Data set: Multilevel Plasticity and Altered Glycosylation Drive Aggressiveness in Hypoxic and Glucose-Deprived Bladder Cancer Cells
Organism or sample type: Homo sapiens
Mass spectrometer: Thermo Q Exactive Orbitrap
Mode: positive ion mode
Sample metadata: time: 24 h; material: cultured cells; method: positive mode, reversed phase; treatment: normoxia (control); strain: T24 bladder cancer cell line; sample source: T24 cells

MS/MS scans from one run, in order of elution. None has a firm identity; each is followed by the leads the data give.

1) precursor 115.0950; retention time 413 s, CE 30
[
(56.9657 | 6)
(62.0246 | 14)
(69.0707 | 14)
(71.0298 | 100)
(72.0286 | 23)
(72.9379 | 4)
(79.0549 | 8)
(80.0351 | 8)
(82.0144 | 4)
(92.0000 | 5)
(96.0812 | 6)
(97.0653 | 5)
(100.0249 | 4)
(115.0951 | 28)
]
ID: Ion formula probably C6H12NO+. What was isolated is the M+1 isotope of that ion. The spectrum may be mixed.

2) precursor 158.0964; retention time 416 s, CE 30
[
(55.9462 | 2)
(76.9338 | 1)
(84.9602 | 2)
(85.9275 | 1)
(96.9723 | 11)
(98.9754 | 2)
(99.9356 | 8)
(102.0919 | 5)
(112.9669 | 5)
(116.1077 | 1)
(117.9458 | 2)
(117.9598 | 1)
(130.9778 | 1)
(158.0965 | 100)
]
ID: Ion formula probably C11H12N+. May be an in-source fragment.

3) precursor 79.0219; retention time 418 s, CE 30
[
(61.0115 | 31) "C2H5S+ (H2O lost)"
(62.0193 | 7)
(62.9908 | 3)
(63.9986 | 95)
(79.0219 | 100) "C2H7OS+ (precursor)"
]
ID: Ion formula probably C2H7OS+. Estimated probability 0.90.
Chance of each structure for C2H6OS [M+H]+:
  Dimethyl sulfoxide, C[S+](C)[O-]: 0.41
  2-Mercaptoethanol, OCCS: 0.04
  none of these: 0.55

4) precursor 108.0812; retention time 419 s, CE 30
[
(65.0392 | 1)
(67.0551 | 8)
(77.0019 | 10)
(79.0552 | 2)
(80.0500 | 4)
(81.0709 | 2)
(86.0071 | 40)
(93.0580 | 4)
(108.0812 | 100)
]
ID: Ion formula probably C7H10N+. This spectrum alone may not be enough to confirm it.

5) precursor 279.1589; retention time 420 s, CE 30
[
(57.0708 | 10) "C4H9+"
(121.0288 | 3)
(149.0234 | 100) "C8H5O3+ (C8H18O lost)"
(150.0268 | 4)
]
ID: [M+H]+ of C16H22O4; a weak lead is Dibutyl phthalate, CCCCOC(=O)c1ccccc1C(=O)OCCCC or something close to it. Class: Benzene and substituted derivatives. Estimated probability 0.68.
Chance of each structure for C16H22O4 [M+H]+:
  Dibutyl phthalate, CCCCOC(=O)c1ccccc1C(=O)OCCCC: 0.68
  Diisobutyl phthalate, CC(C)COC(=O)c1ccccc1C(=O)OCC(C)C: 0.09
  none of these: 0.23

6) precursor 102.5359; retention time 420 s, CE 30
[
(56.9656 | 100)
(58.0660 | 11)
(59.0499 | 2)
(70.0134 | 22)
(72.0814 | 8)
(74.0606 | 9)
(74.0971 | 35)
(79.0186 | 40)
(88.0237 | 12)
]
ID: No formula scored well. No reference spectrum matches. The spectrum may be mixed.

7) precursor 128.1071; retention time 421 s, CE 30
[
(54.9224 | 3)
(55.0551 | 50) "C4H7+ (C3H7NO lost)"
(55.9046 | 3)
(55.9352 | 5)
(59.0498 | 4)
(62.0192 | 16)
(68.9829 | 16)
(69.0706 | 18) "C5H9+ (C2H5NO lost)"
(79.9740 | 4)
(81.0704 | 5) "C6H9+ (CH5NO lost)"
(82.0147 | 8)
(83.0863 | 100) "C6H11+ (CH3NO lost)"
(86.0970 | 16) "C5H12N+ (C2H2O lost)"
(86.9563 | 5)
(86.9936 | 7)
(100.0250 | 7)
(104.9996 | 16)
(112.0763 | 6) "C6H10NO+ (CH4 lost)"
(128.1073 | 65) "C7H14NO+ (precursor)"
]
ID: Ion formula probably C7H14NO+. Estimated probability 0.86.
Chance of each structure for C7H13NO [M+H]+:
  N-Cyclohexylformamide, O=CNC1CCCCC1: 0.29
  Cyclohexanecarboxamide, NC(=O)C1CCCCC1: 0.05
  none of these: 0.66

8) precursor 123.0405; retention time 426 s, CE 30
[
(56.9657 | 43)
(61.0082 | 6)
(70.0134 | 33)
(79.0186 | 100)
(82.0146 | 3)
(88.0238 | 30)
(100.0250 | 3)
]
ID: Probably not a sample metabolite as such: magnesium adduct ion, MgC4H7N2O+. Estimated probability 0.75.

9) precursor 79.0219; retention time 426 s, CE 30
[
(61.0115 | 28) "C2H5S+ (H2O lost)"
(62.0193 | 8)
(62.9908 | 2)
(63.9986 | 88)
(79.0219 | 100) "C2H7OS+ (precursor)"
]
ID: Ion formula probably C2H7OS+. Estimated probability 0.90.
Chance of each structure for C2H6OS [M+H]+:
  Dimethyl sulfoxide, C[S+](C)[O-]: 0.41
  2-Mercaptoethanol, OCCS: 0.04
  none of these: 0.55

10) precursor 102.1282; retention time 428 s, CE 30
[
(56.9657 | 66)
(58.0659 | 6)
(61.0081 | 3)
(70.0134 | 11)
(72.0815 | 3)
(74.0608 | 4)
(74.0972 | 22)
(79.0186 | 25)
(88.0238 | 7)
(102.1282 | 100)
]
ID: Ion formula probably C6H16N+. This spectrum alone may not be enough to confirm it. The spectrum may be mixed.

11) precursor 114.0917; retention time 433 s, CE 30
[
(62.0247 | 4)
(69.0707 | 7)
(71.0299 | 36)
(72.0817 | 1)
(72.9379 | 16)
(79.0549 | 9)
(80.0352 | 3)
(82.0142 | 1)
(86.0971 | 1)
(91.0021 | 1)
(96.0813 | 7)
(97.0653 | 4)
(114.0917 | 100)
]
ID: The ion is C6H12NO+.

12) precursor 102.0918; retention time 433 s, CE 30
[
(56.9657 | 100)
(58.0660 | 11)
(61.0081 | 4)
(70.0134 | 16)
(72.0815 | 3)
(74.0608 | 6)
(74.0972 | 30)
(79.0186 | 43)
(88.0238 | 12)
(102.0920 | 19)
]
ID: Mass differences fit CO to 74.0972. Fragments with one fitting formula: 74.0972 C4H12N+, 74.0608 C3H8NO+, 58.0660 C3H8N+. No formula scored well. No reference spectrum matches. The spectrum may be mixed.

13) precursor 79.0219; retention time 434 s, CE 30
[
(61.0116 | 30) "C2H5S+ (H2O lost)"
(62.0194 | 8)
(62.9907 | 3)
(63.9986 | 93)
(79.0220 | 100) "C2H7OS+ (precursor)"
]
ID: Ion formula probably C2H7OS+. Estimated probability 0.90.
Chance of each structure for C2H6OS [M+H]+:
  Dimethyl sulfoxide, C[S+](C)[O-]: 0.41
  2-Mercaptoethanol, OCCS: 0.04
  none of these: 0.55

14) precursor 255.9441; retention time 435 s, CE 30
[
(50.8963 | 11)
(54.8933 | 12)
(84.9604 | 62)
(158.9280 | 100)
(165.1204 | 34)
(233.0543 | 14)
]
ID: Reads as inorganic or metal-containing ion. This scan alone may not settle the call. Estimated probability 0.78.

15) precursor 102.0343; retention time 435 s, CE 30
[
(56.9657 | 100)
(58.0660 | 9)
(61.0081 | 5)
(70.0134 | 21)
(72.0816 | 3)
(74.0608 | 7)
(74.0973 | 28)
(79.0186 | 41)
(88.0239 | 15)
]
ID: No formula scored well. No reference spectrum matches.

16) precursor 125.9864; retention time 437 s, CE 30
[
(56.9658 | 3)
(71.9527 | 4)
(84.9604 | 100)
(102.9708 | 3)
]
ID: Reads as inorganic or metal-containing ion. Estimated probability 0.65.
